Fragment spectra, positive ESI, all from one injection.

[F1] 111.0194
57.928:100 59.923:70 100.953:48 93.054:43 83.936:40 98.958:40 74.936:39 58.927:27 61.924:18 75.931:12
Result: Likely inorganic or metal-containing ion. This scan alone may not settle the call. Estimated probability 0.78. It comes off at 10.3 min.

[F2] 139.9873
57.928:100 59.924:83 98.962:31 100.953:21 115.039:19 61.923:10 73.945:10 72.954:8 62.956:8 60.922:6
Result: Likely inorganic or metal-containing ion. This scan alone may not settle the call. Estimated probability 0.77. It comes off at 11.0 min.

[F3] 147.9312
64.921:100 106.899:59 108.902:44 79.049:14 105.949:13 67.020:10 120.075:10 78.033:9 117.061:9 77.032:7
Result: Likely inorganic or metal-containing ion. This scan alone may not settle the call. Estimated probability 0.78. It comes off at 12.0 min.

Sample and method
Sample origin: Tasmannia piperita
Instrument: Xevo G2 XS Tof
Preparation in this study: Plant extract analysed by UPLC-QTOF (Xevo G2 XS) in data-dependent acquisition mode.
Method: collision energy ramp 30-45 V
Material: plant extract
Dataset: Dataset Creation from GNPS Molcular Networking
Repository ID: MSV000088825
